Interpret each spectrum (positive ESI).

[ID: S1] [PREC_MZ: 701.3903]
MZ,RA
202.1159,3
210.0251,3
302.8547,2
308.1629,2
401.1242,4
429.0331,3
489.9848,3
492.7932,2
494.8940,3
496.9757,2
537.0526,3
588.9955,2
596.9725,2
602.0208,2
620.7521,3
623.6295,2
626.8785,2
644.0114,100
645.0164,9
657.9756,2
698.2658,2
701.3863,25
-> Composition C30H62NaO16+; not identified further. This ion alone may not settle the call. Much of the strong signal is not assigned to this ion. Retention 164 s.

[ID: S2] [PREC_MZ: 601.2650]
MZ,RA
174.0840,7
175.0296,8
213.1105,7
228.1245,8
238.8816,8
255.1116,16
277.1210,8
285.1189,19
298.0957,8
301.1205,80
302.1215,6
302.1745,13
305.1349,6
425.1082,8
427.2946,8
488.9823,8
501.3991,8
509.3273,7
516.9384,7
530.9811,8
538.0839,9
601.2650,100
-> C33H37N4O7+; most likely C33H36N4O7 as [M+H]+. No structure assigned. Likely class: Tetrapyrroles and derivatives. A better scan would help confirm this. (p = 0.90). Retention 172 s.
Peak formulas, by exact mass: 255.1116: C15H15N2O2+; 277.1210: C19H17O2+; 285.1189: C11H17N4O5+; 298.0957: C19H12N3O+; 301.1205: C21H17O2+; 302.1745: C18H24NO3+; 601.2650: precursor

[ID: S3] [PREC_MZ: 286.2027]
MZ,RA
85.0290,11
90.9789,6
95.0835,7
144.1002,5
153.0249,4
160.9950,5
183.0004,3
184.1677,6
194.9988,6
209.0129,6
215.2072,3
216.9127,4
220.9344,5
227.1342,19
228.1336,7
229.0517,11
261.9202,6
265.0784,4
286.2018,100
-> Composition C15H28NO4+; not identified further. A better scan would help confirm this. Retention 173 s.

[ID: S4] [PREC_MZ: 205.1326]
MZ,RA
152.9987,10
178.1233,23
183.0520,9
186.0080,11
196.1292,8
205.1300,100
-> Composition C10H18N2NaO+; not identified further. A better scan would help confirm this. Retention 180 s.

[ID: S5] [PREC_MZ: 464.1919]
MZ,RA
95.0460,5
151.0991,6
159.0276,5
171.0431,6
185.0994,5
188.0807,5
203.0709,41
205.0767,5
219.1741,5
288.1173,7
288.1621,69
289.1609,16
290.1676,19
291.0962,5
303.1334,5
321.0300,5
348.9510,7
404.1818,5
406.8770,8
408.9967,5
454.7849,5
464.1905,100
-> Composition C23H30NO9+; not identified further. A better scan would help confirm this. Retention 181 s.

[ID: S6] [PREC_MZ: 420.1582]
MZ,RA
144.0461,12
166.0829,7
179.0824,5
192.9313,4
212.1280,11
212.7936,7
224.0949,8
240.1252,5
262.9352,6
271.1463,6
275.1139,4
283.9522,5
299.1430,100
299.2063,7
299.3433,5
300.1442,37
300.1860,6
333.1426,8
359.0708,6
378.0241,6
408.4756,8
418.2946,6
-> C20H26N3O5S+; most likely C20H25N3O5S as [M+H]+. No structure assigned. A better scan would help confirm this. (p = 0.72). Retention 181 s.
Peak formulas, by exact mass: 144.0461: C6H10NOS+; 212.1280: C11H18NO3+; 224.0949: C8H18NO4S+; 333.1426: C17H21N2O5+

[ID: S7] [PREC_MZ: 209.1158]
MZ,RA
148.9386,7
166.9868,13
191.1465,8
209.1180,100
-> Composition C12H17O3+; not identified further. A better scan would help confirm this. Retention 186 s.

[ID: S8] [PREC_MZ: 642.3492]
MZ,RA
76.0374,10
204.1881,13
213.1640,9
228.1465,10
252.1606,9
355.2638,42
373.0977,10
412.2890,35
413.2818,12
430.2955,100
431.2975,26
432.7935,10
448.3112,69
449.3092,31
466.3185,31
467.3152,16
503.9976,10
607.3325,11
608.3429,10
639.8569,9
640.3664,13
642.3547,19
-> C32H52NO12+; most likely C32H51NO12 as [M+H]+. No structure assigned. (p = 0.76). Retention 191 s.
Possible structures for C32H51NO12 [M+H]+ (probability): CC(CCC(=O)NCC(=O)O)C1CCC2C3C(O)CC4CC(OC5OC(C(=O)O)C(O)C(O)C5O)CCC4(C)C3CC(O)C12C (0.37); none of these (0.63)
Peak formulas, by exact mass: 76.0374: C2H6NO2+; 213.1640: C16H21+; 252.1606: C14H22NO3+; 355.2638: C24H35O2+; 412.2890: C19H42NO8+; 413.2818: C30H37O+; 430.2955: C26H40NO4+; 449.3092: C23H45O8+; 466.3185: C26H44NO6+

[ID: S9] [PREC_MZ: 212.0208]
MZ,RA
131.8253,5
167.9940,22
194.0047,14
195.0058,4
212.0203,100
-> [M+H]+ of C9H9NOS2; best candidate, uncertain: 2-(1,3-benzothiazol-2-ylsulfanyl)ethanol, OCCSc1nc2ccccc2s1. Retention 197 s.

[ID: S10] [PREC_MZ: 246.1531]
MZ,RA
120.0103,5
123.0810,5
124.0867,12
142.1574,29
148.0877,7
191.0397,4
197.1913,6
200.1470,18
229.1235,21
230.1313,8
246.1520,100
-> [M+H]+ of C12H23NO2S; best candidate, uncertain: 2-octyl-1,3-thiazolidine-4-carboxylic acid, CCCCCCCCC1NC(C(=O)O)CS1. Likely class: Carboxylic acids and derivatives. (p = 0.64). Retention 203 s.
Possible structures for C12H23NO2S [M+H]+ (probability): 2-octyl-1,3-thiazolidine-4-carboxylic acid, CCCCCCCCC1NC(C(=O)O)CS1 (0.64); none of these (0.36)
Peak formulas, by exact mass: 120.0103: C3H6NO2S+; 123.0810: C8H11O+; 142.1574: C9H20N+; 200.1470: C11H22NS+; 229.1235: C12H21O2S+; 246.1520: precursor

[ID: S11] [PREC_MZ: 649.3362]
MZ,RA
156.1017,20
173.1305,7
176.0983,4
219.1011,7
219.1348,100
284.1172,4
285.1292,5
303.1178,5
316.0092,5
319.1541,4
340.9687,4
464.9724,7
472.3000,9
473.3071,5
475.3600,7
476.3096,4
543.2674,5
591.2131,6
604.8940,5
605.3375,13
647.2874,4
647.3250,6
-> Best ion formula, uncertain: C32H51NNaO11+. The selected precursor is its M+1 isotope peak. (p = 0.57). Retention 204 s.

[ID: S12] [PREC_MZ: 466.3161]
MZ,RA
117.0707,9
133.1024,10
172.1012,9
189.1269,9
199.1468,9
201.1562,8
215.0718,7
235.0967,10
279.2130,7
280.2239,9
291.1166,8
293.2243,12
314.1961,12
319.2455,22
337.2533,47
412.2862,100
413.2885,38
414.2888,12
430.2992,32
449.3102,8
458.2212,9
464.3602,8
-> Tentatively glycocholic acid, CC(CCC(=O)NCC(=O)O)C1CCC2C3C(O)CC4CC(O)CCC4(C)C3CC(O)C12C or a related isomer (C26H43NO6, [M+H]+). Likely class: Steroids and steroid derivatives. (p = 0.56). Retention 205 s.
Possible structures for C26H43NO6 [M+H]+ (probability): glycocholic acid, CC(CCC(=O)NCC(=O)O)C1CCC2C3C(O)CC4CC(O)CCC4(C)C3CC(O)C12C (0.10); glycohyocholic acid, CC(CCC(=O)NCC(=O)O)C1CCC2C3C(O)C(O)C4CC(O)CCC4(C)C3CCC12C (0.07); CC(CCC(=O)NCC(=O)O)C1CCC2C3(O)CCC4CC(O)CCC4(C)C3CC(O)C12C (0.06); CC(CCC(=O)NCC(=O)O)C1CCC2C3CC(O)C4C(O)CCCC4(C)C3CC(O)C12C (0.05); CC(CCC(=O)NCC(=O)O)C1CCC2C3CC(O)C4(O)CC(O)CCC4(C)C3CCC12C (0.03); none of these (0.69)
Peak formulas, by exact mass: 117.0707: C9H9+; 189.1269: C13H17O+; 199.1468: C15H19+; 235.0967: C13H15O4+; 279.2130: C14H31O5+; 280.2239: C17H30NO2+; 314.1961: C16H28NO5+; 319.2455: C17H35O5+; 337.2533: C24H33O+; 412.2862: C26H38NO3+

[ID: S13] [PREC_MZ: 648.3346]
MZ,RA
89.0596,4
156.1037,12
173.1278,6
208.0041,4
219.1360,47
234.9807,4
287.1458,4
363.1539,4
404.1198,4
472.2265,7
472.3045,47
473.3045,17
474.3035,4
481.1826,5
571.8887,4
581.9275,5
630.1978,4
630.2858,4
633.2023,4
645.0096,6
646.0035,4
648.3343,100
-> Best ion formula, uncertain: C32H51NNaO11+. A better scan would help confirm this. (p = 0.72). Retention 206 s.
Peak formulas, by exact mass: 89.0596: C4H9O2+; 404.1198: C16H22NO11+; 472.2265: C24H35NNaO7+; 648.3343: precursor

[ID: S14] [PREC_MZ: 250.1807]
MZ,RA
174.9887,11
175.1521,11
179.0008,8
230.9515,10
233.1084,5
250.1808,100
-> Best ion formula, uncertain: C15H24NO2+. A better scan would help confirm this. Retention 215 s.

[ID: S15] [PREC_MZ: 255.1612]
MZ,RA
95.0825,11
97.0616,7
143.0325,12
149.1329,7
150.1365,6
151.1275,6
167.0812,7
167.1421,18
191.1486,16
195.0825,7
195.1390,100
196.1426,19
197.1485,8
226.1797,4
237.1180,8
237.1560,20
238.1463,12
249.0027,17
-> C14H23O4+; most likely C14H22O4 as [M+H]+. No structure assigned. A better scan would help confirm this. (p = 0.81). Retention 219 s.
Peak formulas, by exact mass: 143.0325: C6H7O4+; 149.1329: C11H17+; 167.1421: C11H19O+; 195.1390: C12H19O2+

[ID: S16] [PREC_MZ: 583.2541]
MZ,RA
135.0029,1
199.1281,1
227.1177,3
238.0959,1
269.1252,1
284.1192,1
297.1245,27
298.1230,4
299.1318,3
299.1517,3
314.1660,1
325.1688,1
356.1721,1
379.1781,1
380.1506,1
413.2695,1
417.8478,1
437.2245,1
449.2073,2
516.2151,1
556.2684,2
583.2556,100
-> Best ion formula, uncertain: C33H35N4O6+. (p = 0.66). Retention 222 s.
Peak formulas, by exact mass: 135.0029: C2H3N2O5+; 227.1177: C14H15N2O+; 238.0959: C14H12N3O+; 284.1192: C19H14N3+; 298.1230: C21H16NO+; 314.1660: C21H20N3+; 325.1688: C23H21N2+; 356.1721: C23H22N3O+; 437.2245: C29H29N2O2+; 516.2151: C29H30N3O6+; 583.2556: precursor

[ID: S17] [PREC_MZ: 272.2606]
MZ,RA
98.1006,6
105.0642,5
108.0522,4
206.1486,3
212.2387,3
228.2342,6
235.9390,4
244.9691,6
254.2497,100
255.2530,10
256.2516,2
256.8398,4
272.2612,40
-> Composition C16H34NO2+; not identified further. A better scan would help confirm this. Retention 225 s.

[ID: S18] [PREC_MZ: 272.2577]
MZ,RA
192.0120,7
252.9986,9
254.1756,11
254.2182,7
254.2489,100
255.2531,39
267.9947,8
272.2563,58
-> C16H34NO2+; most likely C16H33NO2 as [M+H]+. No structure assigned. (p = 0.81). Retention 226 s.
Peak formulas, by exact mass: 254.2489: C16H32NO+; 272.2563: precursor

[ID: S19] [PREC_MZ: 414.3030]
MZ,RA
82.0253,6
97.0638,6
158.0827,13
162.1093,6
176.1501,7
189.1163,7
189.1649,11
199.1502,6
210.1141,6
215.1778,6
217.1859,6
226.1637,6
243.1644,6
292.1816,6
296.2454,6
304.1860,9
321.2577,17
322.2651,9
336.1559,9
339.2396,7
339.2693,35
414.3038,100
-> Losses from the precursor: C2H5NO2 to 339.2693. Retention 227 s.

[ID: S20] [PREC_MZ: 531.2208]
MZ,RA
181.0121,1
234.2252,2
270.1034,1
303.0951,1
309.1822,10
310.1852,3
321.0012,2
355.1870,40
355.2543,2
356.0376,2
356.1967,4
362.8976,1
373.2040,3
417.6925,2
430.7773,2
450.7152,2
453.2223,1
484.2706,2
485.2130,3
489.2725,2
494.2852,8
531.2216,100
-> Best ion formula, uncertain: C26H36NaO10+. (p = 0.55). Retention 228 s.
Peak formulas, by exact mass: 355.1870: C20H28NaO4+; 485.2130: C25H34NaO8+; 531.2216: precursor

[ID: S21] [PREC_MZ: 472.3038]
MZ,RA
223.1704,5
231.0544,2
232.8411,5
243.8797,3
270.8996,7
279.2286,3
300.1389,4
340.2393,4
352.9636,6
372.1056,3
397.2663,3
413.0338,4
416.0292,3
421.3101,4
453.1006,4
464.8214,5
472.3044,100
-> Best ion formula, uncertain: C26H43NNaO5+. This ion alone may not settle the call. Retention 228 s.

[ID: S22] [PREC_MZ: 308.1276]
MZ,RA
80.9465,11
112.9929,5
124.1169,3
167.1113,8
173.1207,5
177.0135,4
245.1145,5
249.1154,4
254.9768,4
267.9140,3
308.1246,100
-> Composition C17H19NNaO3+; not identified further. This ion alone may not settle the call. Retention 234 s.

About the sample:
Species: Homo sapiens
Instrument: maXis
Study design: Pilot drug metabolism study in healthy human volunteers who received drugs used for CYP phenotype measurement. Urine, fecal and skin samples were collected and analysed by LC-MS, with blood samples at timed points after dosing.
Project: DrugMetabolism
